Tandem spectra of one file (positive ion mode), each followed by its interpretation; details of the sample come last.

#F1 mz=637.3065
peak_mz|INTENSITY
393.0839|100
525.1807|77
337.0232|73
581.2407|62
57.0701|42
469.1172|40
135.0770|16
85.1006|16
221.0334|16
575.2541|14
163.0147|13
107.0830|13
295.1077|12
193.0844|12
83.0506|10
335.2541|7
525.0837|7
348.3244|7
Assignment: Tentatively CC(C)(C)c1ccc(OP2(=O)OCC3(CO2)COP(=O)(Oc2ccc(C(C)(C)C)cc2C(C)(C)C)OC3)c(C(C)(C)C)c1 (C33H50O8P2, [M+H]+). Estimated probability 0.61. Retention 5.0 min.
Fragment ions: 57.0701 C4H9+ | 85.1006 C6H13+ | 163.0147 C5H8O4P+ | 193.0844 C11H13O3+ | 221.0334 C4H15O6P2+ | 393.0839 C15H23O8P2+ | 469.1172 C21H27O8P2+ (loss of C12H24) | 525.1807 C25H35O8P2+ (loss of C8H16) | 581.2407 C29H43O8P2+ (loss of C4H8)
Possible structures for C33H50O8P2 [M+H]+ (probability): CC(C)(C)c1ccc(OP2(=O)OCC3(CO2)COP(=O)(Oc2ccc(C(C)(C)C)cc2C(C)(C)C)OC3)c(C(C)(C)C)c1: 0.61 | not listed: 0.39

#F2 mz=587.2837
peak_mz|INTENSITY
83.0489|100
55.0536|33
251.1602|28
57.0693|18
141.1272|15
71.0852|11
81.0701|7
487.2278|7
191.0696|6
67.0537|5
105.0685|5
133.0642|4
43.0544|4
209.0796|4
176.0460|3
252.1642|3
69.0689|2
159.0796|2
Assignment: Ion C30H44NaO10+, likely [M+Na]+ of C30H44O10; structure open. Estimated probability 0.89. Retention 4.8 min.
Fragment ions: 55.0536 C4H7+ | 57.0693 C4H9+ | 67.0537 C5H7+ | 71.0852 C5H11+ | 81.0701 C6H9+ | 83.0489 C5H7O+ | 105.0685 C8H9+ | 141.1272 C9H17O+ | 191.0696 C11H11O3+ | 251.1602 C13H24NaO3+
Possible structures for C30H44O10 [M+Na]+ (probability): CC=C(C)C(=O)OC(c1cc(OC)c2c(c1)OCO2)C(C)OC(=O)C(C)(O)C(C)OC(=O)CCCCCCCC (in silico): 0.15 | not listed: 0.85

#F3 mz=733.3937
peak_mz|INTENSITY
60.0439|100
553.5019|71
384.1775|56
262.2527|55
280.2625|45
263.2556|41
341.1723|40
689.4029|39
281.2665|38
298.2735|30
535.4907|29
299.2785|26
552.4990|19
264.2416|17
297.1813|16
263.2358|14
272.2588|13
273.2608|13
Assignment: Losses from the precursor: CO2 to 689.4029. Low-mass fragments fit 60.0439 C2H6NO+. No confident formula. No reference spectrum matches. Retention 5.7 min.

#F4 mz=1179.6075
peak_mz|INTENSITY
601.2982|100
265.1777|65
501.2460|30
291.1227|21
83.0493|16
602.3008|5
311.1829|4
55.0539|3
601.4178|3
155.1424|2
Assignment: Ion formula probably C62H92NaO20+. Estimated probability 0.66. Retention 5.1 min.
Fragment ions: 83.0493 C5H7O+ | 291.1227 C16H19O5+

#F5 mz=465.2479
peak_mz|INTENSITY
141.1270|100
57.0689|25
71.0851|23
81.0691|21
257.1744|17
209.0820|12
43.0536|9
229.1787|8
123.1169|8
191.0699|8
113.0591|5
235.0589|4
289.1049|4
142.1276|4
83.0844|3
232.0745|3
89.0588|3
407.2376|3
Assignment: Ion formula probably C25H37O8+. A better scan would help confirm this. Estimated probability 0.77. Retention 4.8 min.
Fragment ions: 43.0536 C3H7+ | 57.0689 C4H9+ | 71.0851 C5H11+ | 81.0691 C6H9+ | 113.0591 C6H9O2+ | 123.1169 C9H15+ | 141.1270 C9H17O+ | 191.0699 C11H11O3+ | 229.1787 C13H25O3+ | 257.1744 C14H25O4+

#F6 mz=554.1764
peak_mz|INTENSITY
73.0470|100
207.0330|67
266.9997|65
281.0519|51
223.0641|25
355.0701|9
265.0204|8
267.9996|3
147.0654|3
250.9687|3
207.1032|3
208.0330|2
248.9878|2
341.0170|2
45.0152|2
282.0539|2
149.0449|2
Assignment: Reads as siloxane background ion. Estimated probability 0.95. Retention 5.2 min.

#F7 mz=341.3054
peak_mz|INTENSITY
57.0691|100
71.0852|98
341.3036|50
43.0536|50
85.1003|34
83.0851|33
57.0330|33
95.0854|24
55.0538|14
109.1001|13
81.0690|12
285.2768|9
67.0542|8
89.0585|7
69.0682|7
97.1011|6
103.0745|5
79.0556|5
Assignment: Probably MG 18:0, C21H42O4, as [M+H-H2O]+. Estimated probability 0.80. Retention 5.3 min.
Fragment ions: 43.0536 C3H7+ | 55.0538 C4H7+ | 57.0330 C3H5O+ | 57.0691 C4H9+ | 67.0542 C5H7+ | 71.0852 C5H11+ | 81.0690 C6H9+ | 83.0851 C6H11+ | 85.1003 C6H13+ | 95.0854 C7H11+ | 97.1011 C7H13+ | 103.0745 C5H11O2+ | 109.1001 C8H13+ | 285.2768 C18H37O2+ (loss of C3H4O) | 341.3036 C21H41O3+ (precursor)

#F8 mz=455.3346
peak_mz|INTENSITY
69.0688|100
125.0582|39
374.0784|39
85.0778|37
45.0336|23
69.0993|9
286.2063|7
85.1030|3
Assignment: Low-mass fragments fit 69.0688 C5H9+, 45.0336 C2H5O+. No confident formula. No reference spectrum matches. Retention 4.7 min.

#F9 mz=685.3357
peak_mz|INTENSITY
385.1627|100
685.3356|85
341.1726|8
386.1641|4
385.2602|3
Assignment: Candidate ion formulas, none certain: C41H49O9+ 0.14. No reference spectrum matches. Retention 4.7 min.

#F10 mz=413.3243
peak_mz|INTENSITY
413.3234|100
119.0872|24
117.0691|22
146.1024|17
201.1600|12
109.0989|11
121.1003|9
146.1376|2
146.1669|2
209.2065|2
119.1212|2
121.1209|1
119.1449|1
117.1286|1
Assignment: Low-mass fragments fit 121.1003 C9H13+, 117.0691 C9H9+. No confident formula. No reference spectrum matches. Retention 4.7 min.

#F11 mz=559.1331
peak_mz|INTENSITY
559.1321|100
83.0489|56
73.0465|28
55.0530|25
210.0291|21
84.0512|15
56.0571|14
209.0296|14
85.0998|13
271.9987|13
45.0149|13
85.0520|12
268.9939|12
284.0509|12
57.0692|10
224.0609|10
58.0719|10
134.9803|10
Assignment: Low-mass fragments fit 85.0998 C6H13+, 57.0692 C4H9+, 55.0530 C4H7+. No confident formula. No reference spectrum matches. Retention 5.3 min.

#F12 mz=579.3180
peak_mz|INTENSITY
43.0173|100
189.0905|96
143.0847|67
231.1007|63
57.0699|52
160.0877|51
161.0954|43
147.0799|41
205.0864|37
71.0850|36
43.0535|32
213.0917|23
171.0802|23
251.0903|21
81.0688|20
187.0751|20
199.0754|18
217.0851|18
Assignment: Ion formula probably C31H47O10+. Estimated probability 0.77. Retention 4.9 min.
Fragment ions: 43.0173 C2H3O+ | 43.0535 C3H7+ | 57.0699 C4H9+ | 71.0850 C5H11+ | 81.0688 C6H9+ | 143.0847 C11H11+ | 147.0799 C10H11O+ | 160.0877 C11H12O+• | 161.0954 C11H13O+ | 171.0802 C12H11O+ | 187.0751 C12H11O2+ | 189.0905 C12H13O2+ | 199.0754 C13H11O2+ | 205.0864 C12H13O3+ | 213.0917 C14H13O2+ | 217.0851 C13H13O3+ | 231.1007 C14H15O3+ | 251.0903 C13H15O5+

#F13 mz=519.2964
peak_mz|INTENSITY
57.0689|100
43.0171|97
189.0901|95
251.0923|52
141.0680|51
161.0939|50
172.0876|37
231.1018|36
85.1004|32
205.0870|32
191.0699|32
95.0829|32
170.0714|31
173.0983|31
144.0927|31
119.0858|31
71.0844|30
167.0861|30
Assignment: Ion formula probably C29H43O8+. A better scan would help confirm this. Estimated probability 0.74. Retention 4.9 min.
Fragment ions: 43.0171 C2H3O+ | 57.0689 C4H9+ | 71.0844 C5H11+ | 85.1004 C6H13+ | 119.0858 C9H11+ | 144.0927 C11H12+• | 167.0861 C13H11+ | 170.0714 C12H10O+• | 172.0876 C12H12O+• | 189.0901 C12H13O2+ | 191.0699 C11H11O3+ | 231.1018 C14H15O3+ | 251.0923 C13H15O5+

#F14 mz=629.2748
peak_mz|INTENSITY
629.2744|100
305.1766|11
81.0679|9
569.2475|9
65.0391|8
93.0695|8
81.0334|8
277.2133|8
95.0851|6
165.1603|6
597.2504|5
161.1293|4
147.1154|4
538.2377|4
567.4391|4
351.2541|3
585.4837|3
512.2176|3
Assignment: Ion formula probably C36H38N4NaO5+. Another ion of the same compound would help confirm this. Estimated probability 0.55. Retention 5.8 min.
Fragment ions: 65.0391 C5H5+ | 81.0334 C5H5O+ | 93.0695 C7H9+ | 95.0851 C7H11+ | 147.1154 C11H15+ | 538.2377 C35H33NNaO3+ (loss of CH5N3O2) | 569.2475 C34H34N4NaO3+ (loss of C2H4O2) | 629.2744 C36H38N4NaO5+ (precursor)

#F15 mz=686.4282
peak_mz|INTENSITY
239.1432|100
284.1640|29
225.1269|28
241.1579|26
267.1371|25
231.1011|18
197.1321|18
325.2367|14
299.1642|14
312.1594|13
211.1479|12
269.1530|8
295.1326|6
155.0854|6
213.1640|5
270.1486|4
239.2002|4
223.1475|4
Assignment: Low-mass fragments fit 155.0854 C12H11+. Candidate ion formulas, none certain: C39H60NO9+ 0.08. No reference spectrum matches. Retention 5.5 min.

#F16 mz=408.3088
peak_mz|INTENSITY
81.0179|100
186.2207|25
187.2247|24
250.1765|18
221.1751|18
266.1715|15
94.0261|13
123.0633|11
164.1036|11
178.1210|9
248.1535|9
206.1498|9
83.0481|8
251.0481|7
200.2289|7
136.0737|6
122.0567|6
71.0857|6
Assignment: Low-mass fragments fit 71.0857 C5H11+. Candidate ion formulas, none certain: C24H42NO4+ 0.29. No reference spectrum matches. Retention 4.9 min.

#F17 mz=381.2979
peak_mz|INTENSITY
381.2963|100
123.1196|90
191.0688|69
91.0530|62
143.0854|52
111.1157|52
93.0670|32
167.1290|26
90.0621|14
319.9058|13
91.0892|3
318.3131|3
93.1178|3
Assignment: Ion formula C21H42NaO4+; adduct and structure open. Another ion of the same compound would help confirm this. Retention 5.3 min.

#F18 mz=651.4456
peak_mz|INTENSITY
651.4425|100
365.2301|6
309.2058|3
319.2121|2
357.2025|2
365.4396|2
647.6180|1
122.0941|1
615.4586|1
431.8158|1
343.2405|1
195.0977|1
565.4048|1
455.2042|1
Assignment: Ion formula probably C35H64NaO9+. Retention 4.8 min.
Fragment ions: 195.0977 C9H16NaO3+ | 309.2058 C18H29O4+ | 319.2121 C16H31O6+ | 651.4425 C35H64NaO9+ (precursor)

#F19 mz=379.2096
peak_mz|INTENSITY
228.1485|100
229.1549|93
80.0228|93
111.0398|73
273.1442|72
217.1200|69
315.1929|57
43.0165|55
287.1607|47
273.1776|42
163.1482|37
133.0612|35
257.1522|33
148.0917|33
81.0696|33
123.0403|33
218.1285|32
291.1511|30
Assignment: Ion C19H32NaO6+, likely [M+Na]+ of C19H32O6; structure open. A better scan would help confirm this. Estimated probability 0.72. Retention 5.0 min.
Fragment ions: 43.0165 C2H3O+ | 81.0696 C6H9+ | 123.0403 C5H8NaO2+ | 133.0612 C7H10NaO+ | 163.1482 C12H19+ | 217.1200 C12H18NaO2+ (loss of C7H14O4) | 229.1549 C14H22NaO+ (loss of C5H10O5) | 273.1442 C15H22NaO3+ (loss of C4H10O3) | 287.1607 C16H24NaO3+ (loss of C3H8O3) | 315.1929 C18H28NaO3+ (loss of CH2O2 + H2O)

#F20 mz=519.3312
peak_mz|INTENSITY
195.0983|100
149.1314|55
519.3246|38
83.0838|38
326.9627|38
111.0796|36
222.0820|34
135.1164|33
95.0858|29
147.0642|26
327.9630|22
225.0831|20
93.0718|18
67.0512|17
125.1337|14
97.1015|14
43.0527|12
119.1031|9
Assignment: Low-mass fragments fit 135.1164 C10H15+, 97.1015 C7H13+, 95.0858 C7H11+. No confident formula. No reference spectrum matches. Retention 5.6 min.

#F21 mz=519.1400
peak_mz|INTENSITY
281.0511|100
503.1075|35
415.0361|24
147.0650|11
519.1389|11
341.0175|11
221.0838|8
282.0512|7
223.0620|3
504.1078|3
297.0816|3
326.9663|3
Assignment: Reads as siloxane background ion. Estimated probability 0.95. Retention 5.3 min.

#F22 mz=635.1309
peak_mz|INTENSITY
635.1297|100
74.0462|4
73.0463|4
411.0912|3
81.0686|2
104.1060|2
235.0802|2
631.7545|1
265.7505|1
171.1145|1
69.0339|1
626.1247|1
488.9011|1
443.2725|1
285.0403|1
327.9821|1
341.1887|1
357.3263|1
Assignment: Low-mass fragments fit 104.1060 C5H14NO+, 69.0339 C4H5O+. No confident formula. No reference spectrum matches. Retention 4.9 min.

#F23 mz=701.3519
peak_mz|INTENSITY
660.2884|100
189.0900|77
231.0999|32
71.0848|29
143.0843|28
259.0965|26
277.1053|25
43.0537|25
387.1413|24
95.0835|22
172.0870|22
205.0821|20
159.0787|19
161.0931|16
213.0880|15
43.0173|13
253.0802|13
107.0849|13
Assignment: Ion formula probably C36H54NaO12+. A better scan would help confirm this. Estimated probability 0.86. Retention 4.9 min.
Fragment ions: 43.0173 C2H3O+ | 43.0537 C3H7+ | 71.0848 C5H11+ | 107.0849 C8H11+ | 143.0843 C11H11+ | 159.0787 C9H12NaO+ | 161.0931 C9H14NaO+ | 172.0870 C12H12O+• | 189.0900 C12H13O2+ | 205.0821 C10H14NaO3+ | 213.0880 C12H14NaO2+ | 259.0965 C15H15O4+

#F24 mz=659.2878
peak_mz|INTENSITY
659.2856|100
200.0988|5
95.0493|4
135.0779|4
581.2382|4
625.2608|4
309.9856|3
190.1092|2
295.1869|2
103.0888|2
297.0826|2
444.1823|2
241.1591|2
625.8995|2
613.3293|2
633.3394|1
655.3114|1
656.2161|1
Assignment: Losses from the precursor: C6H6 to 581.2382. No confident formula. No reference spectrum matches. Retention 4.9 min.

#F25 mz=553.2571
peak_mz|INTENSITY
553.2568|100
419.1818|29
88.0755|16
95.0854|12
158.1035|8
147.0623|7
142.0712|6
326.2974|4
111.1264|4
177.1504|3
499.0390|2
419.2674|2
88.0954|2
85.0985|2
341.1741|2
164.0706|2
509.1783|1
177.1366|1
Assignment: Ion formula probably C33H38NaO6+. Another ion of the same compound would help confirm this. Retention 4.9 min.

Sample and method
Organism: Thapsia garganica
Preparation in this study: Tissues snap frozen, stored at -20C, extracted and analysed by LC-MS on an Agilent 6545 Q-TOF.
Dataset: Thapsia Chemical Defense
